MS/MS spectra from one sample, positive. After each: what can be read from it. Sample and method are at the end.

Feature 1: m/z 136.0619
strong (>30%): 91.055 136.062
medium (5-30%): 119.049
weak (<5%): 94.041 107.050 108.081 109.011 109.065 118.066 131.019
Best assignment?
Composition C5H6N5+; not identified further. It comes off at 21 s.

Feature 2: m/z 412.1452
strong (>30%): 74.097 [C4H12N+] 232.081 [C9H14NO6+ (C6H12O6 lost)] 376.123 394.137
medium (5-30%): 81.034 [C5H5O+] 85.029 [C4H5O2+] 88.039 [C3H6NO2+] 97.029 [C5H5O2+] 99.044 [C5H7O2+] 117.055 [C5H9O3+] 184.060 [C8H10NO4+] 214.072 [C9H12NO5+ (C6H14O7 lost)] 260.076 288.070
Which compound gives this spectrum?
Likely formula C15H25NO12 ([M+H]+, ion C15H26NO12+). Confidence 0.73. It comes off at 22 s.

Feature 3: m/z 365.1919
strong (>30%): 74.097 [C4H12N+] 281.150 [C14H21N2O4+ (CH8O4 lost)]
medium (5-30%): 57.070 [C4H9+] 85.029 [C4H5O2+] 86.097 [C5H12N+] 97.029 [C5H5O2+] 122.060 [C7H8NO+] 130.050 [C5H8NO3+] 164.107 [C10H14NO+] 203.053 222.786 230.138 [C11H20NO4+ (C4H9NO4 lost)] 235.144 311.159
What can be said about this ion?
Likely formula C15H28N2O8 ([M+H]+, ion C15H29N2O8+). A better scan would help confirm this. Confidence 0.87. It comes off at 22 s.

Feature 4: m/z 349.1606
strong (>30%): 70.066 [C4H8N+] 112.076 [C6H10NO+] 229.118 [C10H17N2O4+ (C4H8O4 lost)] 313.139 [C14H21N2O6+ (2 H2O lost)]
medium (5-30%): 81.034 [C5H5O+] 84.081 [C5H10N+] 85.029 [C4H5O2+] 187.108 [C8H15N2O3+ (C6H10O5 lost)] 196.097 [C10H14NO3+ (C4H11NO5 lost)] 214.107 [C10H16NO4+ (C4H9NO4 lost)] 232.118 [C10H18NO5+ (C4H7NO3 lost)]
weak (<5%): 136.062 142.087 183.112
Identity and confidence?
Tentative composition C14H25N2O8+. Confidence 0.69. It comes off at 23 s.
Structure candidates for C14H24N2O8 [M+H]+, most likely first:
- CC(NC(=O)C1CCCN1CC1(O)OC(CO)C(O)C1O)C(=O)O (in silico), p=0.11
- none of these, p=0.89

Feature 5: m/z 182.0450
strong (>30%): 136.076 154.050 [C7H8NO3+ (CO lost)] 182.045 [C8H8NO4+ precursor]
medium (5-30%): 108.045 [C6H6NO+ (C2H2O3 lost)] 116.967 119.049 123.044 [C7H7O2+ (CHNO2 lost)] 130.982 136.040 [C7H6NO2+ (CH2O2 lost)] 144.998 147.044 159.013 165.055
weak (<5%): 91.055 [C7H7+ (CHNO4 lost)]
What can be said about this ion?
Likely formula C8H7NO4 ([M+H]+, ion C8H8NO4+). Confidence 0.82. It comes off at 23 s.

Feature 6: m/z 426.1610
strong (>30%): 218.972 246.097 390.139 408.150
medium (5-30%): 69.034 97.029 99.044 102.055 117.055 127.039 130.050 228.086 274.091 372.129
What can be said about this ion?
Composition C16H28NO12+; not identified further. It comes off at 23 s.

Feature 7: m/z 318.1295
strong (>30%): 86.097 [C5H12N+] 158.093 [C6H12N3O2+ (C6H8O5 lost)]
medium (5-30%): 74.097 [C4H12N+] 112.087 [C5H10N3+] 318.127
weak (<5%): 70.066 [C4H8N+] 72.081 81.034 130.050 148.060 174.076 205.082 [C7H13N2O5+ (C5H7NO2 lost)] 223.767 300.144
Identity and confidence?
Likely formula C12H19N3O7 ([M+H]+, ion C12H20N3O7+). A better scan would help confirm this. Confidence 0.82. It comes off at 23 s.
Structure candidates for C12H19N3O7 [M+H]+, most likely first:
- <small>D</small>-Fructose-<small>L</small>-histidine, O=C(O)C(Cc1cnc[nH]1)NCC(=O)C(O)C(O)C(O)CO, p=0.12
- N-(1-Deoxy-1-fructosyl)histidine, O=C(O)C(Cc1c[nH]cn1)NCC1(O)OC(CO)C(O)C1O, p=0.05
- none of these, p=0.83

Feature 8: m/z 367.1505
strong (>30%): 144.081 [C10H10N+] 146.060 [C9H8NO+] 156.081 [C11H10N+] 188.071 [C11H10NO2+ (C6H13NO5 lost)] 205.118 [C8H17N2O4+ (C9H6O3 lost)] 218.163 229.097 [C13H13N2O2+ (C4H10O5 lost)] 332.113 [C17H18NO6+ (H2O + NH3 lost)]
medium (5-30%): 72.081 [C4H10N+] 85.029 [C4H5O2+] 102.055 [C4H8NO2+] 114.091 [C6H12NO+] 118.087 [C5H12NO2+] 130.065 [C9H8N+]
Annotation?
Likely 1-beta-D-Glucopyranosyl-L-tryptophan, NC(Cc1cn(C2OC(CO)C(O)C(O)C2O)c2ccccc12)C(=O)O or a close isomer (C17H22N2O7, [M+H]+). Confidence 0.81. It comes off at 24 s.
Structure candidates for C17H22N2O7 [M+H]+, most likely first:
- Tryptophan 2-C-mannoside, NC(Cc1c(C2OC(CO)C(O)C(O)C2O)[nH]c2ccccc12)C(=O)O, p=0.30
- 1-beta-D-Glucopyranosyl-L-tryptophan, NC(Cc1cn(C2OC(CO)C(O)C(O)C2O)c2ccccc12)C(=O)O, p=0.22
- O=C(O)C1Cc2c([nH]c3ccccc23)C(C(O)C(O)C(O)C(O)CO)N1, p=0.03
- none of these, p=0.45

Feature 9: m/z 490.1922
strong (>30%): 120.081 [C8H10N+] 152.057 166.086 [C9H12NO2+] 264.122 292.118 [C15H18NO5+ (C6H14O7 lost)] 296.100 310.128
medium (5-30%): 85.029 [C4H5O2+] 97.029 [C5H5O2+] 127.039 [C6H7O3+] 132.081 [C9H10N+] 178.086 [C10H12NO2+] 244.096 246.112 [C14H16NO3+]
Best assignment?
Likely formula C21H31NO12 ([M+H]+, ion C21H32NO12+). Likely class: Carboxylic acids and derivatives. Confidence 0.93. It comes off at 24 s.
Structure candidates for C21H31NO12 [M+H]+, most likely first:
- O=C(O)C(Cc1ccccc1)NCC1(O)OCC(O)C(OC2OC(CO)C(O)C(O)C2O)C1O, p=0.24
- O=C(O)C(Cc1ccccc1)NCC1(O)OC(CO)C(OC2OC(CO)C(O)C(O)C2O)C1O (in silico), p=0.06
- none of these, p=0.70

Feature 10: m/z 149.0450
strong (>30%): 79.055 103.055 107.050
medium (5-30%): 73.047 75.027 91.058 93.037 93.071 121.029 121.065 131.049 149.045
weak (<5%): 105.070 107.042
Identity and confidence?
By mass alone: 79.055 C6H7+. No formula scored well. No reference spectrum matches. It comes off at 24 s.

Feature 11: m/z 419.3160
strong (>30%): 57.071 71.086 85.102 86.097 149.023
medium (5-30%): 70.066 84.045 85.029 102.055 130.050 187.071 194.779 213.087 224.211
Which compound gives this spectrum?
By mass alone: 149.023 C8H5O3+, 130.050 C5H8NO3+, 102.055 C4H8NO2+, 86.097 C5H12N+, 85.102 C6H13+, 85.029 C4H5O2+, 84.045 C4H6NO+, 71.086 C5H11+. No formula scored well. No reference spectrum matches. It comes off at 25 s.

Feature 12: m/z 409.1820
strong (>30%): 72.081 [C4H10N+] 86.097 [C5H12N+] 114.092 [C6H12NO+] 128.107 [C7H14NO+]
medium (5-30%): 85.029 [C4H5O2+] 96.045 [C5H6NO+] 97.029 [C5H5O2+] 126.055 [C6H8NO2+] 148.060 [C5H10NO4+] 224.195 225.123 229.117 289.140 [C12H21N2O6+ (C4H8O4 lost)] 325.138
Best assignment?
Tentative composition C16H29N2O10+. Confidence 0.70. It comes off at 26 s.
Structure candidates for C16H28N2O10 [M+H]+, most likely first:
- N-(1-deoxyfructos-1-yl)-isoleucyl-aspartate, CCC(C)C(NCC1(O)OCC(O)C(O)C1O)C(=O)NC(CC(=O)O)C(=O)O, p=0.20
- N-(1-deoxyfructos-1-yl)-valyl-glutamate, CC(C)C(NCC1(O)OCC(O)C(O)C1O)C(=O)NC(CCC(=O)O)C(=O)O, p=0.13
- none of these, p=0.67

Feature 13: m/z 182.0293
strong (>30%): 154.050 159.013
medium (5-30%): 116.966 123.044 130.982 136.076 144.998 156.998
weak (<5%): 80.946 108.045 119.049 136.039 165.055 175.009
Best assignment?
Reads as inorganic or metal-containing ion. A better scan would help confirm this. Confidence 0.78. It comes off at 26 s.

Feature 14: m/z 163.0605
strong (>30%): 85.029 [C4H5O2+ (C2H6O3 lost)] 149.045 [C5H9O5+ (CH2 lost)] 163.060 [C6H11O5+ precursor]
medium (5-30%): 69.034 [C4H5O+ (C2H6O4 lost)] 107.085 135.080
Best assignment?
Tentative composition C6H11O5+. Confidence 0.77. It comes off at 27 s.

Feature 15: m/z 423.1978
strong (>30%): 86.097 [C5H12N+] 128.107 [C7H14NO+]
medium (5-30%): 69.034 [C4H5O+] 77.893 85.029 [C4H5O2+] 110.906 148.061 [C5H10NO4+] 164.107 [C10H14NO+] 212.130 230.138 303.154 339.153
What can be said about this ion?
Tentatively N-Fructosyl isoleucylglutamate, CCC(C)C(NCC1(O)OCC(O)C(O)C1O)C(=O)NC(CCC(=O)O)C(=O)O or a related isomer (C17H30N2O10, [M+H]+). A better scan would help confirm this. Confidence 0.51. It comes off at 32 s.
Structure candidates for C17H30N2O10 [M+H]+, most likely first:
- N-Fructosyl isoleucylglutamate, CCC(C)C(NCC1(O)OCC(O)C(O)C1O)C(=O)NC(CCC(=O)O)C(=O)O, p=0.12
- none of these, p=0.88

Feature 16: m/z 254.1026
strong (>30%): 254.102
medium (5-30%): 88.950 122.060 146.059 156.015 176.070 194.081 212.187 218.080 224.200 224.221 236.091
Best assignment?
Composition C12H16NO5+; not identified further. A better scan would help confirm this. It comes off at 34 s.

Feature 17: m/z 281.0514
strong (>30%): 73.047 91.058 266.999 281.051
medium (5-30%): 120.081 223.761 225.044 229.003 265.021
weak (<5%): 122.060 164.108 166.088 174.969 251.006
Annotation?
Reads as siloxane background ion. Confidence 0.95. It comes off at 34 s.

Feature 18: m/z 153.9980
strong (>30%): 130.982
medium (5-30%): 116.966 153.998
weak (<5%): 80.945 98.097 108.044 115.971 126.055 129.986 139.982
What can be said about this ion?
Reads as inorganic or metal-containing ion. Confidence 0.80. It comes off at 35 s.

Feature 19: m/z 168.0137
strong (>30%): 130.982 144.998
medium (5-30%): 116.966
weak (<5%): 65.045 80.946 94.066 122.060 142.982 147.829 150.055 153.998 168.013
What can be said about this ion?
Reads as inorganic or metal-containing ion. A better scan would help confirm this. Confidence 0.78. It comes off at 37 s.

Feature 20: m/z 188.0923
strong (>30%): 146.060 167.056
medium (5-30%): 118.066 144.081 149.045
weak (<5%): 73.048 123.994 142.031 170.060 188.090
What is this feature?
Reads as siloxane background ion. Confidence 0.95. It comes off at 41 s.

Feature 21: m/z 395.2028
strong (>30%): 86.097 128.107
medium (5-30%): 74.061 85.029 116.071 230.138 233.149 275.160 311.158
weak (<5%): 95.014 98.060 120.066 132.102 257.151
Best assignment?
By mass alone: 128.107 C7H14NO+, 116.071 C5H10NO2+, 86.097 C5H12N+, 85.029 C4H5O2+, 74.061 C3H8NO+. Tentative formulas, best first: C16H31N2O9+, score 0.31. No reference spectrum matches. It comes off at 43 s.

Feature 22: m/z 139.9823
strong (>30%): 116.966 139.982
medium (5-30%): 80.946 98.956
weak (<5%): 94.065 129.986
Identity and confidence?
Reads as inorganic or metal-containing ion. Confidence 0.65. It comes off at 44 s.

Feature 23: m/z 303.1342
strong (>30%): 195.092 [C13H11N2+ (C3H8O4 lost)] 285.124 [C16H17N2O3+ (H2O lost)] 303.134 [C16H19N2O4+ precursor]
medium (5-30%): 207.092 [C14H11N2+ (C2H8O4 lost)] 220.235 225.101
weak (<5%): 61.029 106.935 178.964 195.071 208.100 220.207 224.094 267.114 [C16H15N2O2+ (2 H2O lost)]
What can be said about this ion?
[M+H]+ of C16H18N2O4; best candidate, uncertain: Aspergillspin B, OCC(O)C(O)CC(O)c1nccc2c1[nH]c1ccccc12. Confidence 0.54. It comes off at 51 s.
Structure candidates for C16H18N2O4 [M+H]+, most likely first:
- Aspergillspin B, OCC(O)C(O)CC(O)c1nccc2c1[nH]c1ccccc12, p=0.54
- none of these, p=0.46

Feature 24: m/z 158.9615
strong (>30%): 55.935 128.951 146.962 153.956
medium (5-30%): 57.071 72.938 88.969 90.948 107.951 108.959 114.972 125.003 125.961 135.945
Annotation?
Reads as inorganic or metal-containing ion. Confidence 0.80. It comes off at 53 s.

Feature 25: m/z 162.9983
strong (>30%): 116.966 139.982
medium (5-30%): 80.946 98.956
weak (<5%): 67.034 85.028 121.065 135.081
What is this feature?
Reads as inorganic or metal-containing ion. Confidence 0.80. It comes off at 53 s.

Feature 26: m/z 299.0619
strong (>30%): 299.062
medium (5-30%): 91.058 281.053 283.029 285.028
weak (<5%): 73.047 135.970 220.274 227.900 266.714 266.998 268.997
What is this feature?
Reads as metal adduct ion. Confidence 0.52. It comes off at 54 s.

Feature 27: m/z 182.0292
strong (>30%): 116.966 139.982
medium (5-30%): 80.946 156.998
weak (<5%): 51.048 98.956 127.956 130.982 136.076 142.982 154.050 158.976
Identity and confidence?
Reads as inorganic or metal-containing ion. Confidence 0.80. It comes off at 66 s.

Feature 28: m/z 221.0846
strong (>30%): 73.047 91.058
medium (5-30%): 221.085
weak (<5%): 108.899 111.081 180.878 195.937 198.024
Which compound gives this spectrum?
Reads as metal adduct ion. A better scan would help confirm this. Confidence 0.95. It comes off at 74 s.

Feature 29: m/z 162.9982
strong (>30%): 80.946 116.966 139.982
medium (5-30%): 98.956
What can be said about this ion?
Reads as inorganic or metal-containing ion. Confidence 0.80. It comes off at 84 s.

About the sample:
Listed for the study as a whole: Botrytis cinerea, Bacillus subtilis
MS platform: Q Exactive HF
Preparation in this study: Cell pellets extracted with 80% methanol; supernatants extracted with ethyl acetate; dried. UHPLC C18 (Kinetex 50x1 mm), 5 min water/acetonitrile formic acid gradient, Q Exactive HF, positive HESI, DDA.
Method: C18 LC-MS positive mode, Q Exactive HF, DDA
Data set: Botrytis-Bacillus - Interaction
Keywords: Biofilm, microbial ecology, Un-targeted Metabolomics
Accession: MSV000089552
